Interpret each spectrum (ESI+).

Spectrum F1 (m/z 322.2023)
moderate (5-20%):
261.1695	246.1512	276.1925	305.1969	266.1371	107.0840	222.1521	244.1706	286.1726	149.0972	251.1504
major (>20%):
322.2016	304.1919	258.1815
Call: Ion formula probably C18H28NO4+. It comes off at 0.8 min.
Peak assignments: 107.0840: C8H11+ | 149.0972: C10H13O+ (C8H15NO3 lost) | 222.1521: C13H20NO2+ (C5H8O2 lost) | 244.1706: C16H22NO+ (C2H6O3 lost) | 246.1512: C15H20NO2+ (C3H8O2 lost) | 266.1371: C14H20NO4+ (C4H8 lost) | 304.1919: C18H26NO3+ (H2O lost) | 322.2016: C18H28NO4+ precursor

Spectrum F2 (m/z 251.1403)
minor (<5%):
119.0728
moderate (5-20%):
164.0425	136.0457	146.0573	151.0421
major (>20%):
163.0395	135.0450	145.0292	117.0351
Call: Likely Caffeoyl putrescin, NCCCCNC(=O)C=Cc1ccc(O)c(O)c1 (C13H18N2O3, [M+H]+). It comes off at 0.9 min.
Chance of each structure for C13H18N2O3 [M+H]+: Caffeoyl putrescin, NCCCCNC(=O)C=Cc1ccc(O)c(O)c1, p=88% | other, p=12%
Peak assignments: 117.0351: C8H5O+ (C5H14N2O2 lost) | 135.0450: C8H7O2+ (*C=Cc1ccc(O)c(O)c1) | 163.0395: C9H7O3+ caffeoyl acylium

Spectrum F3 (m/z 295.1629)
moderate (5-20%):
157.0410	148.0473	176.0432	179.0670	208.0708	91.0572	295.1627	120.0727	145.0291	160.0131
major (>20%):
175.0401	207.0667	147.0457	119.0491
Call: Ion formula C15H23N2O4+; adduct and structure open. It comes off at 1.3 min.
Peak assignments: 119.0491: C8H7O+ (C7H16N2O3 lost) | 145.0291: C9H5O2+ (C6H18N2O2 lost) | 147.0457: C9H7O2+ (C6H16N2O2 lost) | 157.0410: C9H5N2O+ (C6H18O3 lost) | 207.0667: C11H11O4+ (C4H12N2 lost) | 295.1627: C15H23N2O4+ precursor

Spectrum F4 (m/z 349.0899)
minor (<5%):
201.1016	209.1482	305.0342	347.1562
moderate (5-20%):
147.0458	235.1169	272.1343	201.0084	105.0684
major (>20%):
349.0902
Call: Ion formula probably C15H18NaO8+. This ion alone may not settle the call. It comes off at 1.5 min.

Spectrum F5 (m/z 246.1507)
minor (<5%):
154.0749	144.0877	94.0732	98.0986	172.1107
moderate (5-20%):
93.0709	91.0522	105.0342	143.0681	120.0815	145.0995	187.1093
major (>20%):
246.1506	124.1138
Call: Tentatively 3beta-Benzoyloxytropane, CN1C2CCC1CC(OC(=O)c1ccccc1)C2 (C15H19NO2, [M+H]+). Class: Benzene and substituted derivatives. It comes off at 2.1 min.
Chance of each structure for C15H19NO2 [M+H]+: 3beta-Benzoyloxytropane, CN1C2CCC1CC(OC(=O)c1ccccc1)C2, p=61% | other, p=39%
Peak assignments: 93.0709: C7H9+ (C8H11NO2 lost) | 98.0986: C6H12N+ (C9H8O2 lost) | 105.0342: C7H5O+ (C8H15NO lost) | 120.0815: C8H10N+ (C7H10O2 lost) | 124.1138: C8H14N+ (C7H6O2 lost) | 172.1107: C12H14N+ (C3H6O2 lost) | 246.1506: C15H20NO2+ precursor

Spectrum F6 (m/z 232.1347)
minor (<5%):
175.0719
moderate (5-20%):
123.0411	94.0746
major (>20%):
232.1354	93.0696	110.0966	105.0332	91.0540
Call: Tentatively [(1R,5S)-8-azabicyclo[3.2.1]octan-3-yl] benzoate, O=C(OC1CC2CCC(C1)N2)c1ccccc1 (C14H17NO2, [M+H]+). A better scan would help confirm this. It comes off at 2.2 min.
Chance of each structure for C14H17NO2 [M+H]+: [(1R,5S)-8-azabicyclo[3.2.1]octan-3-yl] benzoate, O=C(OC1CC2CCC(C1)N2)c1ccccc1, p=55% | other, p=45%
Peak assignments: 91.0540: C7H7+ (C7H11NO2 lost) | 93.0696: C7H9+ (C7H9NO2 lost) | 105.0332: C7H5O+ (C7H13NO lost) | 110.0966: C7H12N+ (C7H6O2 lost) | 232.1354: C14H18NO2+ precursor

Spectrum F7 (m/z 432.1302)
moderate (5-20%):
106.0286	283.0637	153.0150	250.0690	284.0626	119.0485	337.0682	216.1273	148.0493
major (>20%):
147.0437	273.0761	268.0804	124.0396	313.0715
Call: Likely formula C21H21NO9 ([M+H]+, ion C21H22NO9+). A better scan would help confirm this. It comes off at 2.2 min.
Chance of each structure for C21H21NO9 [M+H]+: O=C(C=Cc1ccc(O)cc1)OC1OC(COC(=O)c2cccnc2)C(O)C(O)C1O (in silico), p=12% | O=C(C=Cc1ccc(O)cc1)OCC1OC(OC(=O)c2cccnc2)C(O)C(O)C1O (in silico), p=3% | other, p=85%
Peak assignments: 106.0286: C6H4NO+ | 119.0485: C8H7O+ | 124.0396: C6H6NO2+ | 147.0437: C9H7O2+ | 268.0804: C12H14NO6+ (C9H8O3 lost) | 273.0761: C15H13O5+ (C6H9NO4 lost) | 313.0715: C17H13O6+ (C4H9NO3 lost) | 337.0682: C19H13O6+ (C2H9NO3 lost)

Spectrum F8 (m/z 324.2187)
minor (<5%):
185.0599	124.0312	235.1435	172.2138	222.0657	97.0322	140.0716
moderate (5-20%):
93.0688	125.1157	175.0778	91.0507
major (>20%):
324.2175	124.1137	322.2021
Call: Likely formula C18H29NO4 ([M+H]+, ion C18H30NO4+). A better scan would help confirm this. It comes off at 2.5 min.
Chance of each structure for C18H29NO4 [M+H]+: CN1C2CCC1CC(OC(=O)C1C(O)C(O)C3CC1C3(C)C)C2, p=19% | other, p=81%
Peak assignments: 93.0688: C7H9+ | 124.1137: C8H14N+ | 140.0716: C7H10NO2+ (C11H20O2 lost) | 175.0778: C11H11O2+ (C7H19NO2 lost) | 324.2175: C18H30NO4+ precursor

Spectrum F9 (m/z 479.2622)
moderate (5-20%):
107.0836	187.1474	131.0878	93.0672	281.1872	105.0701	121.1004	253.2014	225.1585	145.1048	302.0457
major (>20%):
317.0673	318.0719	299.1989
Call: Ion formula probably C26H39O8+. A better scan would help confirm this. Some main peaks are unassigned, so the spectrum may be mixed. It comes off at 2.5 min.

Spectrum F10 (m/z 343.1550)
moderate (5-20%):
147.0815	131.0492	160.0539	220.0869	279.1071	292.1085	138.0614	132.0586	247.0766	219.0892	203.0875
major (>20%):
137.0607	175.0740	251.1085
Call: Ion formula probably C20H23O5+. It comes off at 2.8 min.
Peak assignments: 131.0492: C9H7O+ | 137.0607: C8H9O2+ | 147.0815: C10H11O+ (C10H12O4 lost) | 175.0740: C11H11O2+ (C9H12O3 lost) | 247.0766: C17H11O2+ (C3H12O3 lost) | 251.1085: C17H15O2+ (C3H8O3 lost)

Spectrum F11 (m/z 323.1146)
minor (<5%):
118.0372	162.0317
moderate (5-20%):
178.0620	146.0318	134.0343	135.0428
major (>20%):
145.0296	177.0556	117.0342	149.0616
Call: [M+H-H2O]+ of C16H20O8; a weak lead is COc1cc(C=CC(=O)OC2C(C)OC(O)C(O)C2O)ccc1O or something close to it. Class: Cinnamic acids and derivatives. It comes off at 3.7 min.
Chance of each structure for C16H20O8 [M+H-H2O]+: COc1cc(C=CC(=O)OC2C(C)OC(O)C(O)C2O)ccc1O, p=40% | COc1cc(C=CC(=O)OC2C(O)C(C)OC(O)C2O)ccc1O, p=6% | COc1cc(C=CC(=O)OC2C(O)OC(C)C(O)C2O)ccc1O, p=6% | other, p=48%
Peak assignments: 117.0342: C8H5O+ | 135.0428: C8H7O2+ (C8H12O5 lost) | 145.0296: C9H5O2+ (C7H14O5 lost) | 149.0616: C9H9O2+ (C7H10O5 lost) | 177.0556: C10H9O3+ (C6H10O4 lost)

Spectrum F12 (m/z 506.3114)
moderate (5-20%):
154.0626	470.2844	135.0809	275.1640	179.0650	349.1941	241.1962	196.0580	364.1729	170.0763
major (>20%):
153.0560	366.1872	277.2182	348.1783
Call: Ion formula probably C28H44NO7+. It comes off at 4.2 min.
Peak assignments: 135.0809: C9H11O+ | 153.0560: C8H9O3+ | 241.1962: C18H25+ | 275.1640: C17H23O3+ | 277.2182: C18H29O2+ | 348.1783: C19H26NO5+ (C9H18O2 lost) | 364.1729: C19H26NO6+ (C9H18O lost)

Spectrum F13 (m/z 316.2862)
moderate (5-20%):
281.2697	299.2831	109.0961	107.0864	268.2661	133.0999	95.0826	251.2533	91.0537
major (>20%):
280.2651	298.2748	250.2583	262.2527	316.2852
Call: Ion formula probably C18H38NO3+. It comes off at 4.5 min.
Peak assignments: 91.0537: C7H7+ | 107.0864: C8H11+ | 133.0999: C10H13+ (C8H25NO3 lost) | 262.2527: C18H32N+ (3 H2O lost) | 268.2661: C17H34NO+ (CH4O2 lost) | 280.2651: C18H34NO+ (2 H2O lost) | 298.2748: C18H36NO2+ (H2O lost) | 316.2852: C18H38NO3+ precursor

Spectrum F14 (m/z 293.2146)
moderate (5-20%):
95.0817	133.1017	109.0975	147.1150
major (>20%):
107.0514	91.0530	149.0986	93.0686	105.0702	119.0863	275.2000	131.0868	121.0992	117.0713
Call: Ion formula probably C18H29O3+. A better scan would help confirm this. It comes off at 5.2 min.
Peak assignments: 91.0530: C7H7+ | 93.0686: C7H9+ | 105.0702: C8H9+ (C10H20O3 lost) | 107.0514: C7H7O+ (C11H22O2 lost) | 117.0713: C9H9+ (C9H20O3 lost) | 119.0863: C9H11+ (C9H18O3 lost) | 131.0868: C10H11+ (C8H18O3 lost) | 133.1017: C10H13+ (C8H16O3 lost) | 275.2000: C18H27O2+ (H2O lost)

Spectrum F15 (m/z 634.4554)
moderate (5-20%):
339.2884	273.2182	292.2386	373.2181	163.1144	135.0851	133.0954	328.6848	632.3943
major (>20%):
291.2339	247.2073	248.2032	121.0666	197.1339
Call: Ion formula probably C33H64NO10+. It comes off at 5.8 min.
Peak assignments: 121.0666: C8H9O+ | 197.1339: C15H17+ | 247.2073: C17H27O+ | 248.2032: C16H26NO+ | 291.2339: C19H31O2+ | 339.2884: C21H39O3+

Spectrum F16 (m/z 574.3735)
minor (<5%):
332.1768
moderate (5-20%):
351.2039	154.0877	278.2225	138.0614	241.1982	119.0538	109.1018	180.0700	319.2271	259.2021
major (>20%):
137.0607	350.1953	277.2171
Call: Ion formula probably C33H52NO7+. It comes off at 6.0 min.
Peak assignments: 109.1018: C8H13+ | 137.0607: C8H9O2+ | 154.0877: C8H12NO2+ | 241.1982: C18H25+ | 277.2171: C18H29O2+ | 319.2271: C20H31O3+ | 350.1953: C19H28NO5+

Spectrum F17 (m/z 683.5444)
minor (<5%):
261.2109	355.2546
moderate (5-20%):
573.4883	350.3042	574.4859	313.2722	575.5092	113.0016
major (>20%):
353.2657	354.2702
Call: Ion formula probably C38H76NaO8+. A better scan would help confirm this. It comes off at 6.7 min.
Peak assignments: 313.2722: C19H37O3+

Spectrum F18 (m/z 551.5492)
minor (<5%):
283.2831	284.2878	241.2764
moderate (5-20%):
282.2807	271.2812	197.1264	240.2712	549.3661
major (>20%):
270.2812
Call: Ion formula probably C35H71N2O2+. It comes off at 6.8 min.
Chance of each structure for C35H70N2O2 [M+H]+: CCCCCCCCCCCCCCCN(CN(CCCCCCCCCCCCCCC)C(C)=O)C(C)=O (in silico), p=10% | other, p=90%
Peak assignments: 240.2712: C16H34N+ | 270.2812: C17H36NO+ | 282.2807: C18H36NO+

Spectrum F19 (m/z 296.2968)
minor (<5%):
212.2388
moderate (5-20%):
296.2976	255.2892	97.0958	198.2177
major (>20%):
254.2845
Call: Ion formula probably C19H38NO+. A better scan would help confirm this. It comes off at 6.9 min.
Chance of each structure for C19H37NO [M+H]+: CCCCCCCCC=CCCCCCCCNC(C)=O (in silico), p=16% | other, p=84%
Peak assignments: 212.2388: C14H30N+ (C5H8O lost) | 254.2845: C17H36N+ (C2H2O lost) | 296.2976: C19H38NO+ precursor

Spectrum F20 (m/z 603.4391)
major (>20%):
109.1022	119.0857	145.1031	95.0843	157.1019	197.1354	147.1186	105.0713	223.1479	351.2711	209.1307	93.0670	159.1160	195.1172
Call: Ion formula probably C40H59O4+. It comes off at 7.0 min.
Peak assignments: 95.0843: C7H11+ | 105.0713: C8H9+ | 109.1022: C8H13+ | 119.0857: C9H11+ | 145.1031: C11H13+ | 147.1186: C11H15+ | 157.1019: C12H13+ | 159.1160: C12H15+ | 195.1172: C15H15+ | 197.1354: C15H17+ | 209.1307: C16H17+ | 223.1479: C17H19+ | 351.2711: C25H35O+

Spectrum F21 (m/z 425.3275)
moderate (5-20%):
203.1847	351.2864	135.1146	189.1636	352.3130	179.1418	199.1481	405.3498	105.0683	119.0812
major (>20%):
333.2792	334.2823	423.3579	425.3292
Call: Likely formula C25H44O5 ([M+H]+, ion C25H45O5+). A better scan would help confirm this. It comes off at 7.0 min.
Chance of each structure for C25H44O5 [M+H]+: CCCCCc1oc(CCCCCCCCCCC(=O)OCC(O)CO)c(C)c1C (in silico), p=13% | CCCCCc1oc(CCCCCCCCCCC(=O)OC(CO)CO)c(C)c1C (in silico), p=4% | other, p=83%
Peak assignments: 105.0683: C8H9+ | 179.1418: C12H19O+ | 189.1636: C14H21+ | 199.1481: C15H19+ | 333.2792: C22H37O2+ (C3H8O3 lost) | 351.2864: C22H39O3+ (C3H6O2 lost) | 425.3292: C25H45O5+ precursor

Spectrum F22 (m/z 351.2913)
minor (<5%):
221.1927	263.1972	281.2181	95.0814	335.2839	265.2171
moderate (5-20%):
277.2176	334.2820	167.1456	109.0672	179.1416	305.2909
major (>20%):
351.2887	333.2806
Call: Ion formula probably C22H39O3+. It comes off at 7.4 min.
Chance of each structure for C22H38O3 [M+H]+: 3,4-Dimethyl-5-pentyl-2-furanundecanoic acid, CCCCCc1oc(CCCCCCCCCCC(=O)O)c(C)c1C, p=28% | 13-(3,4-dimethyl-5-propylfuran-2-yl)-tridecanoic acid, CCCc1oc(CCCCCCCCCCCCC(=O)O)c(C)c1C, p=3% | other, p=69%
Peak assignments: 179.1416: C12H19O+ (C10H20O2 lost) | 221.1927: C15H25O+ (C7H14O2 lost) | 265.2171: C17H29O2+ (C5H10O lost) | 277.2176: C18H29O2+ (C4H10O lost) | 333.2806: C22H37O2+ (H2O lost) | 351.2887: C22H39O3+ precursor

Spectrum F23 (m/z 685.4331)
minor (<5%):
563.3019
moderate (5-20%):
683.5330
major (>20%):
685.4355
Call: Ion formula C42H63NaO4P+; adduct and structure open. This ion alone may not settle the call. It comes off at 9.4 min.

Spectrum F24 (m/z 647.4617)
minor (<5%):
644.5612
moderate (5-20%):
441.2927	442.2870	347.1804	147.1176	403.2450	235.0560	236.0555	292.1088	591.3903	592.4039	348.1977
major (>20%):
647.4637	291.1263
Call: Ion formula probably C42H64O3P+. Class: Benzene and substituted derivatives. It comes off at 10.8 min.
Peak assignments: 147.1176: C11H15+ | 403.2450: C24H36O3P+ | 647.4637: C42H64O3P+ precursor

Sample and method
The study covers: Solanum lycopersicum, Capsicum annuum, Solanum umbelliferum
Acquired on: micrOTOF-Q II
Preparation in this study: Tissue extracted in 2:2:1 ethyl acetate:methanol:water with bead beating, dried, resuspended in 9:1 methanol:water; Agilent 1290 UHPLC, C18 Kinetex column, Bruker QTOF ESI positive, DDA.
Extract: ethyl acetate:methanol:water 2:2:1
Material: fruit
Dataset: 3D Nightshades MTQ
MassIVE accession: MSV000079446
